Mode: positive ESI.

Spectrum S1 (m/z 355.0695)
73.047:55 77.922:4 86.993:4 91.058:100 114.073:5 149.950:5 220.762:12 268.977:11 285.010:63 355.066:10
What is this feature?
Likely siloxane background ion. RT 1037 s.

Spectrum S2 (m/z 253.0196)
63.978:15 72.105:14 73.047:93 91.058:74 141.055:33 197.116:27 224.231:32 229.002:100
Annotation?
Likely iron adduct ion: FeC7H17O4S+. This scan alone may not settle the call. RT 1039 s.

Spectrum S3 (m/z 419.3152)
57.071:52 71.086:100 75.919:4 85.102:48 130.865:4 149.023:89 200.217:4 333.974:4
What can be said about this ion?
Small ions: 149.023 C8H5O3+, 85.102 C6H13+. No confident formula. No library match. RT 1039 s.

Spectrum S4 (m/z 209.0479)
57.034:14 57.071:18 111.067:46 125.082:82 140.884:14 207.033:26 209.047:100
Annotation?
Small ions: 111.067 C4H7N4+. No confident formula. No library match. RT 1040 s.

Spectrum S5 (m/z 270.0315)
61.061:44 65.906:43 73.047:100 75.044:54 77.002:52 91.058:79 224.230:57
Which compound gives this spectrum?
Likely siloxane background ion. This scan alone may not settle the call. RT 1042 s.

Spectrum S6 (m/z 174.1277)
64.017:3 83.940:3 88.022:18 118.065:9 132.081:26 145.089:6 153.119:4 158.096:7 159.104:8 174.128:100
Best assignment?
[M+H]+ of C12H15N, probably 2,2,4-Trimethyl-1,2-dihydroquinoline, CC1=CC(C)(C)Nc2ccccc21. RT 1042 s.
Annotated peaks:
118.065 C8H8N+ (loss of C4H8)
132.081 C9H10N+ (loss of C3H6)
145.089 C10H11N+•
158.096 C11H12N+ (loss of CH4)
159.104 C11H13N+•
174.128 precursor
Ranked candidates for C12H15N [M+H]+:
2,2,4-Trimethyl-1,2-dihydroquinoline, CC1=CC(C)(C)Nc2ccccc21 89%
something else 11%

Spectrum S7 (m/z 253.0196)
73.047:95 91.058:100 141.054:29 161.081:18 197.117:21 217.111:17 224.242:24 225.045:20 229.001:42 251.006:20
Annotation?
Likely iron adduct ion: FeC7H17O4S+. RT 1044 s.

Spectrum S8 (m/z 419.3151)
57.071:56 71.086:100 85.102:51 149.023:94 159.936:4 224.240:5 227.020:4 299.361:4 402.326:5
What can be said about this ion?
Small ions: 149.023 C8H5O3+, 85.102 C6H13+, 71.086 C5H11+. No confident formula. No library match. RT 1044 s.

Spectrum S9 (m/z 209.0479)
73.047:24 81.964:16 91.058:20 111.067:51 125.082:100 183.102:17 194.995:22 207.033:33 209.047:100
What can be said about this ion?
Small ions: 111.067 C4H7N4+. No confident formula. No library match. RT 1045 s.

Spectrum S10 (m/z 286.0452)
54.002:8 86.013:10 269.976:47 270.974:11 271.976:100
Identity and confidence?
Likely inorganic or metal-containing ion. This scan alone may not settle the call. RT 1046 s.

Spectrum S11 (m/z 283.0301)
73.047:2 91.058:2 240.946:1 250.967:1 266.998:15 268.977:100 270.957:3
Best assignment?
Likely inorganic or metal-containing ion. RT 1047 s.

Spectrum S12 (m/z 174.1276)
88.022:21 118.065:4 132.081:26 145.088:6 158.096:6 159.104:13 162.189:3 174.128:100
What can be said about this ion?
[M+H]+ of C12H15N, probably 2,2,4-Trimethyl-1,2-dihydroquinoline, CC1=CC(C)(C)Nc2ccccc21. RT 1048 s.
Annotated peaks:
118.065 C8H8N+ (loss of C4H8)
132.081 C9H10N+ (loss of C3H6)
158.096 C11H12N+ (loss of CH4)
159.104 C11H13N+•
174.128 precursor
Ranked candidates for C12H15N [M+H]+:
2,2,4-Trimethyl-1,2-dihydroquinoline, CC1=CC(C)(C)Nc2ccccc21 83%
something else 17%

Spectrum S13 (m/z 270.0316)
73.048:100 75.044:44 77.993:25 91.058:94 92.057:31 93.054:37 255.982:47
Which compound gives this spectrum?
Likely siloxane background ion. This scan alone may not settle the call. RT 1048 s.

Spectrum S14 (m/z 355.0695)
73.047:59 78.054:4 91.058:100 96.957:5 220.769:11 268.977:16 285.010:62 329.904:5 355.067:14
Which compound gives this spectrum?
Likely siloxane background ion. RT 1049 s.

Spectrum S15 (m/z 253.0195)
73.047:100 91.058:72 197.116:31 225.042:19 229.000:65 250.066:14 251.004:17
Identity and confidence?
Likely iron adduct ion: FeC7H17O4S+. RT 1050 s.

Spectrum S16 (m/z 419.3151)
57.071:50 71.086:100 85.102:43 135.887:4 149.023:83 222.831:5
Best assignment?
Small ions: 85.102 C6H13+, 71.086 C5H11+. No confident formula. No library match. RT 1050 s.

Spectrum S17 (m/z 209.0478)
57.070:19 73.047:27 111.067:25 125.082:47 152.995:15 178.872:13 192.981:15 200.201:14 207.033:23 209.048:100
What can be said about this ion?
Small ions: 111.067 C4H7N4+. No confident formula. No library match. RT 1051 s.

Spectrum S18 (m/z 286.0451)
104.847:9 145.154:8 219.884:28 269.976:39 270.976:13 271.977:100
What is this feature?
Likely inorganic or metal-containing ion. This scan alone may not settle the call. RT 1051 s.

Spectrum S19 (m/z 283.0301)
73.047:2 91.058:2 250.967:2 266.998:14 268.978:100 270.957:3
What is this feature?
Likely inorganic or metal-containing ion. RT 1053 s.

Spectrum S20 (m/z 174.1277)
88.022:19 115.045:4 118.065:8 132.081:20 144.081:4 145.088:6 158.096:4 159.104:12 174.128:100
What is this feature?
[M+H]+ of C12H15N, probably 2,2,4-Trimethyl-1,2-dihydroquinoline, CC1=CC(C)(C)Nc2ccccc21. RT 1053 s.
Annotated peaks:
118.065 C8H8N+ (loss of C4H8)
132.081 C9H10N+ (loss of C3H6)
144.081 C10H10N+ (loss of C2H6)
145.088 C10H11N+•
158.096 C11H12N+ (loss of CH4)
159.104 C11H13N+•
174.128 precursor
Ranked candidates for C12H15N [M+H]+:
2,2,4-Trimethyl-1,2-dihydroquinoline, CC1=CC(C)(C)Nc2ccccc21 82%
something else 18%

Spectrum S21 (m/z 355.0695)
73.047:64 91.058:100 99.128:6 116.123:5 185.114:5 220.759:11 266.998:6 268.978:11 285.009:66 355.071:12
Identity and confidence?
Likely siloxane background ion. RT 1054 s.

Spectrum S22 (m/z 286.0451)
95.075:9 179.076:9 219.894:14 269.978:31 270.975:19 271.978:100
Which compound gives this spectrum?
Likely inorganic or metal-containing ion. This scan alone may not settle the call. RT 1057 s.

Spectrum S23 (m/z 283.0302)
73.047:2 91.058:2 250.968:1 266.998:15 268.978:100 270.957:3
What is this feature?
Likely inorganic or metal-containing ion. RT 1058 s.

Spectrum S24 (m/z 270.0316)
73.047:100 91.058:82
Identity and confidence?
Likely siloxane background ion. RT 1059 s.

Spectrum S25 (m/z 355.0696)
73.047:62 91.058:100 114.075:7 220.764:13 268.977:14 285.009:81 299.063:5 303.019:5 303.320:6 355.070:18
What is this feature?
Likely siloxane background ion. RT 1060 s.

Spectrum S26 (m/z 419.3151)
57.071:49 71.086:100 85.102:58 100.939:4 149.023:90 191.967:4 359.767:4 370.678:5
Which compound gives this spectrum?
Candidate ion formulas, none certain: C26H43O4+ (score 0.76, explains 64%). The first would be C26H42O4 as [M+H]+. Assuming C26H43O4+: fragments: 149.023 C8H5O3+, 85.102 C6H13+, 71.086 C5H11+, 57.071 C4H9+. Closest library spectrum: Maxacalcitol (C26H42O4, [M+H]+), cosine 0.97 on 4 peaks; too weak to name it. RT 1061 s.

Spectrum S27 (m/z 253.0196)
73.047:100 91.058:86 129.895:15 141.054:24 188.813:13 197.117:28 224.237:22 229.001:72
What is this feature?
Likely iron adduct ion: FeC7H17O4S+. This scan alone may not settle the call. RT 1061 s.

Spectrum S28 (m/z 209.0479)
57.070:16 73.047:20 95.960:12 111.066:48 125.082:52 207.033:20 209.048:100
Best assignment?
Small ions: 111.066 C4H7N4+. No confident formula. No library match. RT 1061 s.

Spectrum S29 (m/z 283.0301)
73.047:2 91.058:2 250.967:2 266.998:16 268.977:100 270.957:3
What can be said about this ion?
Likely inorganic or metal-containing ion. RT 1063 s.

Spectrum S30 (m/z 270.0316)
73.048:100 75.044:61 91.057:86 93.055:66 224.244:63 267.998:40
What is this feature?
Likely siloxane background ion. This scan alone may not settle the call. RT 1064 s.

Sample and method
Acquired on: Q Exactive HF
Preparation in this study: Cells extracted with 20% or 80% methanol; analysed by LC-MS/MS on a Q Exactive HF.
Extract: 20% methanol
Medium: LB
Run type: medium control
Study: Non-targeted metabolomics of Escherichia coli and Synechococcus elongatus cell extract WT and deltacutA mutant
Tags: CutA, PII-like
